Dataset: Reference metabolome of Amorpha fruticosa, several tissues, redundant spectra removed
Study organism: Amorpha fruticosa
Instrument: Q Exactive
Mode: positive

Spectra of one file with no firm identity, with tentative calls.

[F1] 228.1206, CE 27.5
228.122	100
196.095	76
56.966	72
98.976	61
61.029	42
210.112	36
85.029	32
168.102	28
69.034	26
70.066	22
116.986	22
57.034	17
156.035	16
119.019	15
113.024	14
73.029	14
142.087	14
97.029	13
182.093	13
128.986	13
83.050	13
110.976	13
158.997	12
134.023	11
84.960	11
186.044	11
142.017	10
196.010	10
Precursor loses CH4O to 196.095. Formula: undetermined. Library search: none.

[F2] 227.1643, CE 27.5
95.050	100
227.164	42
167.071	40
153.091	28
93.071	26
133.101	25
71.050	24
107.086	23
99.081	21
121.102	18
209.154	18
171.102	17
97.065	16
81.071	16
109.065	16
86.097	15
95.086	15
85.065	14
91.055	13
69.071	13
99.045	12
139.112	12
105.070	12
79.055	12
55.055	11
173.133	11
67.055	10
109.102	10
Precursor loses H2O to 209.154, 3 H2O to 173.133, C4H8 to 171.102. Fragments with one fitting formula: 171.102 C9H15O3+, 153.091 C9H13O2+, 139.112 C9H15O+, 121.102 C9H13+, 109.102 C8H13+, 109.065 C7H9O+, 107.086 C8H11+, 99.081 C6H11O+, 99.045 C5H7O2+, 95.086 C7H11+, 95.050 C6H7O+. Formula: undetermined. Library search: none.

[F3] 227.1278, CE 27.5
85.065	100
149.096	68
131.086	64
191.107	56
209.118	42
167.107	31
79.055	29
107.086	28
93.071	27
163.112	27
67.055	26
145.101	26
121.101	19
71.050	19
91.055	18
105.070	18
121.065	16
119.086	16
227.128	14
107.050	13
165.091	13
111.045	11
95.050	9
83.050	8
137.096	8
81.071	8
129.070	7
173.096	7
[M+H]+ of C12H18O4, probably 12-hydroxyjasmonic acid, O=C(O)CC1CCC(=O)C1CC=CCCO. Class: Fatty Acyls.
Assigned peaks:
- 227.128 C12H19O4+ precursor
- 209.118 C12H17O3+ loss of H2O
- 191.107 C12H15O2+ loss of 2 H2O
- 173.096 C12H13O+ loss of 3 H2O
- 167.107 C10H15O2+ (*C1CCC(=O)C1CC=CCCO)
- 165.091 C10H13O2+ loss of C2H6O2
- 163.112 C11H15O+ loss of CH2O2 + H2O
- 149.096 C10H13O+ loss of C2H6O3
- 145.101 C11H13+ loss of CH6O4
- 137.096 C9H13O+ loss of C3H6O3
- 131.086 C10H11+ loss of C2H8O4
- 129.070 C10H9+ loss of C2H10O4
- 121.101 C9H13+ loss of C3H6O4
- 121.065 C8H9O+ loss of C4H10O3
- 119.086 C9H11+ loss of C3H8O4
- 111.045 C6H7O2+ loss of C6H12O2
- 107.086 C8H11+ loss of C4H8O4
- 107.050 C7H7O+ loss of C5H12O3
- 105.070 C8H9+ loss of C4H10O4
- 95.050 C6H7O+ loss of C6H12O3
- 93.071 C7H9+ loss of C5H10O4
- 91.055 C7H7+ loss of C5H12O4
- 85.065 C5H9O+ (*CC=CCCO)
- 83.050 C5H7O+ loss of C7H12O3
- 81.071 C6H9+ loss of C6H10O4
- 79.055 C6H7+ loss of C6H12O4
- 71.050 C4H7O+ (*C=CCCO)
- 67.055 C5H7+ loss of C7H12O4
Possible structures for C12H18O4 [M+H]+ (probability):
- 12-hydroxyjasmonic acid, O=C(O)CC1CCC(=O)C1CC=CCCO 0.88
- 5-[2-(5-acetyloxolan-2-yl)ethyl]oxolan-2-one, CC(=O)C1CCC(CCC2CCC(=O)O2)O1 0.03
- something else 0.09

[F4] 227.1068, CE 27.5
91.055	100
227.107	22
C15H15O2+; most likely C15H14O2 as [M+H]+. No structure assigned.
Assigned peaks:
- 227.107 C15H15O2+ precursor
- 91.055 C7H7+ loss of C8H8O2
Possible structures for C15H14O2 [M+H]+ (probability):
- 1-(4-phenylmethoxyphenyl)ethanone, CC(=O)c1ccc(OCc2ccccc2)cc1 0.08
- Benzyl phenylacetate, O=C(Cc1ccccc1)OCc1ccccc1 0.03
- something else 0.89

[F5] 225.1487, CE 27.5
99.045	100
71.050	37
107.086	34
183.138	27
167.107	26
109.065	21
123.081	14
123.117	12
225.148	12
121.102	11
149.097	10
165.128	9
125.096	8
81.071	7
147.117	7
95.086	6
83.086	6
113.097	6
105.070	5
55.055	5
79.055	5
C13H21O3+; most likely C13H20O3 as [M+H]+. No structure assigned.
Assigned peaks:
- 225.148 C13H21O3+ precursor
- 183.138 C11H19O2+ loss of C2H2O
- 167.107 C10H15O2+ loss of C3H6O
- 165.128 C11H17O+ loss of C2H4O2
- 149.097 C10H13O+ loss of C3H8O2
- 147.117 C11H15+ loss of C2H6O3
- 125.096 C8H13O+ loss of C5H8O2
- 123.117 C9H15+ loss of C4H6O3
- 123.081 C8H11O+ loss of C5H10O2
- 121.102 C9H13+ loss of C4H8O3
- 113.097 C7H13O+ loss of C6H8O2
- 109.065 C7H9O+ loss of C6H12O2
- 107.086 C8H11+ loss of C5H10O3
- 105.070 C8H9+ loss of C5H12O3
- 99.045 C5H7O2+ loss of C8H14O
- 95.086 C7H11+ loss of C6H10O3
- 83.086 C6H11+ loss of C7H10O3
- 81.071 C6H9+ loss of C7H12O3
- 79.055 C6H7+ loss of C7H14O3
- 71.050 C4H7O+ loss of C9H14O2
- 55.055 C4H7+ loss of C9H14O3

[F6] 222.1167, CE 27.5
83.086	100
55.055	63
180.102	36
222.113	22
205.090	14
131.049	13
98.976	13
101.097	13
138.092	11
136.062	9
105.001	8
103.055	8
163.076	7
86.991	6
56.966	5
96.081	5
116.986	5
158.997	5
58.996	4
Best ion formula, uncertain: C9H20NO3S+. The call may need more than this one scan.
Assigned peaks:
- 205.090 C9H17O3S+ loss of NH3
- 138.092 C8H12NO+ loss of CH8O2S
- 105.001 C3H5O2S+ loss of C6H15NO
- 103.055 C8H7+ loss of CH13NO3S
- 101.097 C6H13O+ loss of C3H7NO2S
- 96.081 C6H10N+ loss of C3H10O3S
- 86.991 C3H3OS+ loss of C6H17NO2
- 83.086 C6H11+ loss of C3H9NO3S
- 58.996 C2H3S+ loss of C7H17NO3
- 55.055 C4H7+ loss of C5H13NO3S

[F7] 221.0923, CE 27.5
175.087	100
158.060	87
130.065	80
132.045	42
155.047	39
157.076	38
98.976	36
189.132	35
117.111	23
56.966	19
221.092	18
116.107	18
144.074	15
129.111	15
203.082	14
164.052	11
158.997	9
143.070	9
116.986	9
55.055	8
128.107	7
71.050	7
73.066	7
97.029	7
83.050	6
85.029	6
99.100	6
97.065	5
Best ion formula, uncertain: C11H13N2O3+. The call may need more than this one scan.
Assigned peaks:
- 221.092 C11H13N2O3+ precursor
- 203.082 C11H11N2O2+ loss of H2O
- 175.087 C10H11N2O+ loss of CH2O2
- 158.060 C10H8NO+ loss of CH5NO2
- 157.076 C10H9N2+ loss of CH2O2 + H2O
- 143.070 C7H11O3+ loss of C4H2N2
- 132.045 C8H6NO+ loss of C3H7NO2
- 130.065 C9H8N+ loss of C2H5NO3
- 97.065 C6H9O+ loss of C5H4N2O2
- 97.029 C5H5O2+ loss of C6H8N2O
- 85.029 C4H5O2+ loss of C7H8N2O
- 83.050 C5H7O+ loss of C6H6N2O2
- 73.066 C4H9O+ loss of C7H4N2O2
- 71.050 C4H7O+ loss of C7H6N2O2
- 55.055 C4H7+ loss of C7H6N2O3
Possible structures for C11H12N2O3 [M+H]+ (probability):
- Oxindolylalanine, NC(CC1C(=O)Nc2ccccc21)C(=O)O 0.34
- O=C(O)C1CC2c3ccccc3NOC2N1 0.06
- something else 0.60

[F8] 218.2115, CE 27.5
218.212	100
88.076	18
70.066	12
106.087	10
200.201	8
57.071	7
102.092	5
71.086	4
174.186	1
Tentatively 2-[2-hydroxyethyl(octyl)amino]ethanol, CCCCCCCCN(CCO)CCO (C12H27NO2, [M+H]+). Class: Organonitrogen compounds.
Assigned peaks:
- 218.212 C12H28NO2+ precursor
- 200.201 C12H26NO+ loss of H2O
- 174.186 C10H24NO+ loss of C2H4O
- 106.087 C4H12NO2+ loss of C8H16
- 102.092 C5H12NO+ loss of C7H16O
- 88.076 C4H10NO+ loss of C8H18O
- 71.086 C5H11+ loss of C7H17NO2
- 70.066 C4H8N+ loss of C8H20O2
- 57.071 C4H9+ loss of C8H19NO2
Possible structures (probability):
- 2-[2-hydroxyethyl(octyl)amino]ethanol, CCCCCCCCN(CCO)CCO as [M+H]+ 0.60
- Dodecanoic acid, CCCCCCCCCCCC(=O)O as [M+NH4]+ 0.07
- something else 0.33

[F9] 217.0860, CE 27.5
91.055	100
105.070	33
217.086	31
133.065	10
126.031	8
[M+H]+ of C13H12O3, probably 4-hydroxy-6-(2-phenylethyl)pyran-2-one, O=c1cc(O)cc(CCc2ccccc2)o1. Class: Pyrans.
Assigned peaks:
- 217.086 C13H13O3+ precursor
- 133.065 C9H9O+ loss of C4H4O2
- 105.070 C8H9+ (*CCc1ccccc1)
- 91.055 C7H7+ benzyl/tropylium
Possible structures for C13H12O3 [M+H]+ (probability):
- 4-hydroxy-6-(2-phenylethyl)pyran-2-one, O=c1cc(O)cc(CCc2ccccc2)o1 0.72
- O=c1occc(O)c1CCc1ccccc1 (in silico) 0.03
- something else 0.25

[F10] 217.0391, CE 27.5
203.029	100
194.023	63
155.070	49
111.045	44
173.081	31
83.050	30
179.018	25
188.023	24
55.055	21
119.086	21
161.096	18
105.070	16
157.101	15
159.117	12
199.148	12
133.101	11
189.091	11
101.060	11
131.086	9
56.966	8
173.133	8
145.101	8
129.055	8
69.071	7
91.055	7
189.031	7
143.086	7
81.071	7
Fragments with one fitting formula: 155.070 C8H11O3+, 129.055 C6H9O3+, 111.045 C6H7O2+, 101.060 C5H9O2+. Formula: undetermined. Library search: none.

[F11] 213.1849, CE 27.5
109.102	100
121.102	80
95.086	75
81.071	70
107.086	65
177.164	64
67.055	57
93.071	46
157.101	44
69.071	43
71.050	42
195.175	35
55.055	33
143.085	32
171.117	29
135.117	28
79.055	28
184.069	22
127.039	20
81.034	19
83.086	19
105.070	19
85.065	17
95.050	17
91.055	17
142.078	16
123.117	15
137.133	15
C13H25O2+; most likely C13H24O2 as [M+H]+. No structure assigned.
Assigned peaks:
- 195.175 C13H23O+ loss of H2O
- 177.164 C13H21+ loss of 2 H2O
- 137.133 C10H17+ loss of C3H8O2
- 135.117 C10H15+ loss of C3H10O2
- 123.117 C9H15+ loss of C4H10O2
- 109.102 C8H13+ loss of C5H12O2
- 107.086 C8H11+ loss of C5H14O2
- 105.070 C8H9+ loss of C5H16O2
- 95.086 C7H11+ loss of C6H14O2
- 95.050 C6H7O+ loss of C7H18O
- 93.071 C7H9+ loss of C6H16O2
- 91.055 C7H7+ loss of C6H18O2
- 85.065 C5H9O+ loss of C8H16O
- 83.086 C6H11+ loss of C7H14O2
- 81.071 C6H9+ loss of C7H16O2
- 81.034 C5H5O+ loss of C8H20O
- 79.055 C6H7+ loss of C7H18O2
- 71.050 C4H7O+ loss of C9H18O
- 69.071 C5H9+ loss of C8H16O2
- 67.055 C5H7+ loss of C8H18O2
- 55.055 C4H7+ loss of C9H18O2

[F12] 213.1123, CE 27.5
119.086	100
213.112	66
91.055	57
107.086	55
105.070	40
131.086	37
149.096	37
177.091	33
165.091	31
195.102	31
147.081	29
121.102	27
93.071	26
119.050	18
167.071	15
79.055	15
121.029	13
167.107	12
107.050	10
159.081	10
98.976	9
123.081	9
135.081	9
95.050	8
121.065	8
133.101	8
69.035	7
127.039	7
C11H17O4+; most likely C11H16O4 as [M+H]+. No structure assigned.
Assigned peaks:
- 213.112 C11H17O4+ precursor
- 195.102 C11H15O3+ loss of H2O
- 177.091 C11H13O2+ loss of 2 H2O
- 167.107 C10H15O2+ loss of CH2O2
- 167.071 C9H11O3+ loss of C2H6O
- 165.091 C10H13O2+ loss of CH4O2
- 159.081 C11H11O+ loss of 3 H2O
- 149.096 C10H13O+ loss of CH2O2 + H2O
- 147.081 C10H11O+ loss of CH6O3
- 135.081 C9H11O+ loss of C2H6O3
- 133.101 C10H13+ loss of CH4O4
- 131.086 C10H11+ loss of CH6O4
- 127.039 C6H7O3+ loss of C5H10O
- 123.081 C8H11O+ loss of C3H6O3
- 121.102 C9H13+ loss of C2H4O4
- 121.065 C8H9O+ loss of C3H8O3
- 119.086 C9H11+ loss of C2H6O4
- 119.050 C8H7O+ loss of C3H10O3
- 107.086 C8H11+ loss of C3H6O4
- 107.050 C7H7O+ loss of C4H10O3
- 105.070 C8H9+ loss of C3H8O4
- 95.050 C6H7O+ loss of C5H10O3
- 93.071 C7H9+ loss of C4H8O4
- 91.055 C7H7+ loss of C4H10O4
- 79.055 C6H7+ loss of C5H10O4
- 69.035 C4H5O+ loss of C7H12O3

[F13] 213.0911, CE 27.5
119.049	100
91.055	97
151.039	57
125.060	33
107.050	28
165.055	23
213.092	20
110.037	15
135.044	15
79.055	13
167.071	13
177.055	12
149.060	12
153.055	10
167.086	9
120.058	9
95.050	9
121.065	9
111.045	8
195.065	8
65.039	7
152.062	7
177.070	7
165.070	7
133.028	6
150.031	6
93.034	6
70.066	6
C14H13O2+; most likely C14H12O2 as [M+H]+. No structure assigned.
Assigned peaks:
- 213.092 C14H13O2+ precursor
- 177.070 C14H9+ loss of 2 H2O
- 167.086 C13H11+ loss of CH2O2
- 165.070 C13H9+ loss of CH4O2
- 149.060 C9H9O2+ loss of C5H4
- 135.044 C8H7O2+ loss of C6H6
- 133.028 C8H5O2+ loss of C6H8
- 125.060 C7H9O2+ loss of C7H4
- 121.065 C8H9O+ loss of C6H4O
- 119.049 C8H7O+ loss of C6H6O
- 111.045 C6H7O2+ loss of C8H6
- 110.037 C6H6O2+•
- 107.050 C7H7O+ loss of C7H6O
- 95.050 C6H7O+ loss of C8H6O
- 93.034 C6H5O+ loss of C8H8O
- 91.055 C7H7+ loss of C7H6O2
- 79.055 C6H7+ loss of C8H6O2
- 65.039 C5H5+ loss of C9H8O2
Possible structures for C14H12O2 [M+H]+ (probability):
- stilbene-4,4'-diol, Oc1ccc(C=Cc2ccc(O)cc2)cc1 0.18
- 4-(2,3-dihydro-1-benzofuran-2-yl)phenol, Oc1ccc(C2Cc3ccccc3O2)cc1 0.03
- something else 0.79

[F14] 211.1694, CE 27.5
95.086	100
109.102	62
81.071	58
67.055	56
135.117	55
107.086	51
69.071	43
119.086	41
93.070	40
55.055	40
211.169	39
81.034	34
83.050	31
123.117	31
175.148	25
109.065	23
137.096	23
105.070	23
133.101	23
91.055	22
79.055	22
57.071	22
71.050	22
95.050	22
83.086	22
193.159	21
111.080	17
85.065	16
Likely the lipid FA 13:1;O (C13H24O3, [M+H-H2O]+).
Assigned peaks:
- 211.169 C13H23O2+ precursor
- 193.159 C13H21O+ loss of H2O
- 175.148 C13H19+ loss of 2 H2O
- 137.096 C9H13O+ loss of C4H10O
- 135.117 C10H15+ loss of C3H8O2
- 133.101 C10H13+ loss of C3H10O2
- 123.117 C9H15+ loss of C4H8O2
- 111.080 C7H11O+ loss of C6H12O
- 109.102 C8H13+ loss of C5H10O2
- 109.065 C7H9O+ loss of C6H14O
- 107.086 C8H11+ loss of C5H12O2
- 105.070 C8H9+ loss of C5H14O2
- 95.086 C7H11+ loss of C6H12O2
- 95.050 C6H7O+ loss of C7H16O
- 93.070 C7H9+ loss of C6H14O2
- 91.055 C7H7+ loss of C6H16O2
- 85.065 C5H9O+ loss of C8H14O
- 83.086 C6H11+ loss of C7H12O2
- 83.050 C5H7O+ loss of C8H16O
- 81.071 C6H9+ loss of C7H14O2
- 81.034 C5H5O+ loss of C8H18O
- 79.055 C6H7+ loss of C7H16O2
- 71.050 C4H7O+ loss of C9H16O
- 69.071 C5H9+ loss of C8H14O2
- 67.055 C5H7+ loss of C8H16O2
- 57.071 C4H9+ loss of C9H14O2
- 55.055 C4H7+ loss of C9H16O2

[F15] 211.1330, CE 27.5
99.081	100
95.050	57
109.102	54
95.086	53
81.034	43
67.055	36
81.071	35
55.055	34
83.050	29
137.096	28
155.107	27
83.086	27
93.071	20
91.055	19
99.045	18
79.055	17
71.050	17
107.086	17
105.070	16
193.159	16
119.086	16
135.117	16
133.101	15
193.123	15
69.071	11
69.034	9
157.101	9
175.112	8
C12H19O3+; most likely C12H18O3 as [M+H]+. No structure assigned.
Assigned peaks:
- 193.123 C12H17O2+ loss of H2O
- 175.112 C12H15O+ loss of 2 H2O
- 157.101 C12H13+ loss of 3 H2O
- 155.107 C9H15O2+ loss of C3H4O
- 137.096 C9H13O+ loss of C3H6O2
- 135.117 C10H15+ loss of C2H4O3
- 133.101 C10H13+ loss of C2H6O3
- 119.086 C9H11+ loss of C3H8O3
- 109.102 C8H13+ loss of C4H6O3
- 107.086 C8H11+ loss of C4H8O3
- 105.070 C8H9+ loss of C4H10O3
- 99.081 C6H11O+ loss of C6H8O2
- 99.045 C5H7O2+ loss of C7H12O
- 95.086 C7H11+ loss of C5H8O3
- 95.050 C6H7O+ loss of C6H12O2
- 93.071 C7H9+ loss of C5H10O3
- 91.055 C7H7+ loss of C5H12O3
- 83.086 C6H11+ loss of C6H8O3
- 83.050 C5H7O+ loss of C7H12O2
- 81.071 C6H9+ loss of C6H10O3
- 81.034 C5H5O+ loss of C7H14O2
- 79.055 C6H7+ loss of C6H12O3
- 71.050 C4H7O+ loss of C8H12O2
- 69.071 C5H9+ loss of C7H10O3
- 69.034 C4H5O+ loss of C8H14O2
- 67.055 C5H7+ loss of C7H12O3
- 55.055 C4H7+ loss of C8H12O3

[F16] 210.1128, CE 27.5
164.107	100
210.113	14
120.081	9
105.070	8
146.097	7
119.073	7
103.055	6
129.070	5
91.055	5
Tentatively 2-(2-hydroxyethylamino)-3-phenylpropanoic acid, O=C(O)C(Cc1ccccc1)NCCO (C11H15NO3, [M+H]+). Class: Carboxylic acids and derivatives.
Assigned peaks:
- 210.113 C11H16NO3+ precursor
- 164.107 C10H14NO+ loss of CH2O2
- 146.097 C10H12N+ loss of CH2O2 + H2O
- 129.070 C10H9+ loss of CH7NO3
- 120.081 C8H10N+ loss of C3H6O3
- 105.070 C8H9+ loss of C3H7NO3
- 103.055 C8H7+ loss of C3H9NO3
- 91.055 C7H7+ loss of C4H9NO3
Possible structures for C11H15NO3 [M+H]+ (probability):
- 2-(2-hydroxyethylamino)-3-phenylpropanoic acid, O=C(O)C(Cc1ccccc1)NCCO 0.66
- something else 0.34

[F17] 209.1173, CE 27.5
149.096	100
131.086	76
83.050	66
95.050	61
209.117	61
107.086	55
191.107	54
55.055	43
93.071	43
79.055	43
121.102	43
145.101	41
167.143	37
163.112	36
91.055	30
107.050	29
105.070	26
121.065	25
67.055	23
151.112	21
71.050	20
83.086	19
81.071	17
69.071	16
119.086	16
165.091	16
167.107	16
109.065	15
Tentatively 12-hydroxyjasmonic acid, O=C(O)CC1CCC(=O)C1CC=CCCO or a related isomer (C12H18O4, [M+H-H2O]+).
Assigned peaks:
- 209.117 C12H17O3+ precursor
- 191.107 C12H15O2+ loss of H2O
- 167.107 C10H15O2+ loss of C2H2O
- 165.091 C10H13O2+ loss of C2H4O
- 163.112 C11H15O+ loss of CH2O2
- 151.112 C10H15O+ loss of C2H2O2
- 149.096 C10H13O+ loss of C2H4O2
- 145.101 C11H13+ loss of CH2O2 + H2O
- 131.086 C10H11+ loss of C2H6O3
- 121.102 C9H13+ loss of C3H4O3
- 121.065 C8H9O+ loss of C4H8O2
- 119.086 C9H11+ loss of C3H6O3
- 109.065 C7H9O+ loss of C5H8O2
- 107.086 C8H11+ loss of C4H6O3
- 107.050 C7H7O+ loss of C5H10O2
- 105.070 C8H9+ loss of C4H8O3
- 95.050 C6H7O+ loss of C6H10O2
- 93.071 C7H9+ loss of C5H8O3
- 91.055 C7H7+ loss of C5H10O3
- 83.086 C6H11+ loss of C6H6O3
- 83.050 C5H7O+ loss of C7H10O2
- 81.071 C6H9+ loss of C6H8O3
- 79.055 C6H7+ loss of C6H10O3
- 71.050 C4H7O+ loss of C8H10O2
- 69.071 C5H9+ loss of C7H8O3
- 67.055 C5H7+ loss of C7H10O3
- 55.055 C4H7+ loss of C8H10O3
Possible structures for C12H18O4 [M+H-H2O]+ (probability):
- 12-hydroxyjasmonic acid, O=C(O)CC1CCC(=O)C1CC=CCCO 0.22
- 4'-hydroxyjasmonic acid, CC(O)C=CCC1C(=O)CCC1CC(=O)O 0.06
- something else 0.72

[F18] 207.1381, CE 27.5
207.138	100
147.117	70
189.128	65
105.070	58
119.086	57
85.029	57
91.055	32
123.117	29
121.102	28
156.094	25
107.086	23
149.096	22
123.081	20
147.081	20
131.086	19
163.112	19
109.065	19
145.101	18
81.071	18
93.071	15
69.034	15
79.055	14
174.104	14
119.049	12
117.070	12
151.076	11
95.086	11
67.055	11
C13H19O2+; most likely C13H18O2 as [M+H]+. No structure assigned.
Assigned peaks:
- 207.138 C13H19O2+ precursor
- 189.128 C13H17O+ loss of H2O
- 174.104 C12H14O+•
- 163.112 C11H15O+ loss of C2H4O
- 156.094 C12H12+•
- 151.076 C9H11O2+ loss of C4H8
- 149.096 C10H13O+ loss of C3H6O
- 147.117 C11H15+ loss of C2H4O2
- 147.081 C10H11O+ loss of C3H8O
- 145.101 C11H13+ loss of C2H6O2
- 131.086 C10H11+ loss of C3H8O2
- 123.117 C9H15+ loss of C4H4O2
- 123.081 C8H11O+ loss of C5H8O
- 121.102 C9H13+ loss of C4H6O2
- 119.086 C9H11+ loss of C4H8O2
- 119.049 C8H7O+ loss of C5H12O
- 117.070 C9H9+ loss of C4H10O2
- 109.065 C7H9O+ loss of C6H10O
- 107.086 C8H11+ loss of C5H8O2
- 105.070 C8H9+ loss of C5H10O2
- 95.086 C7H11+ loss of C6H8O2
- 93.071 C7H9+ loss of C6H10O2
- 91.055 C7H7+ loss of C6H12O2
- 85.029 C4H5O2+ loss of C9H14
- 81.071 C6H9+ loss of C7H10O2
- 79.055 C6H7+ loss of C7H12O2
- 69.034 C4H5O+ loss of C9H14O
- 67.055 C5H7+ loss of C8H12O2
Possible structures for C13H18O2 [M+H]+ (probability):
- CC1=CCC2(O1)C(C)=CC(=O)CC2(C)C 0.05
- 4-Oxo-b-ionone, CC(=O)C=CC1=C(C)C(=O)CCC1(C)C 0.05
- 3,5,5-trimethyl-4-[(E)-3-oxobut-1-enyl]cyclohex-2-en-1-one, CC(=O)C=CC1C(C)=CC(=O)CC1(C)C 0.05
- C=C1C=CCC(C)(C)C1(O)C=CC(C)=O 0.03
- something else 0.82

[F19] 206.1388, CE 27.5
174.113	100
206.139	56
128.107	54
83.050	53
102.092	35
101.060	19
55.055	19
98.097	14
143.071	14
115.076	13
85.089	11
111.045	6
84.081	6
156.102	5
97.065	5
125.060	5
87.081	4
C9H20NO4+; most likely C9H19NO4 as [M+H]+. No structure assigned.
Assigned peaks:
- 206.139 C9H20NO4+ precursor
- 174.113 C8H16NO3+ loss of CH4O
- 156.102 C8H14NO2+ loss of CH6O2
- 143.071 C7H11O3+ loss of C2H9NO
- 128.107 C7H14NO+ loss of C2H6O3
- 125.060 C7H9O2+ loss of C2H11NO2
- 115.076 C6H11O2+ loss of C3H9NO2
- 111.045 C6H7O2+ loss of C3H13NO2
- 102.092 C5H12NO+ loss of C4H8O3
- 101.060 C5H9O2+ loss of C4H11NO2
- 98.097 C6H12N+ loss of C3H8O4
- 97.065 C6H9O+ loss of C3H11NO3
- 87.081 C5H11O+ loss of C4H9NO3
- 84.081 C5H10N+ loss of C4H10O4
- 83.050 C5H7O+ loss of C4H13NO3
- 55.055 C4H7+ loss of C5H13NO4
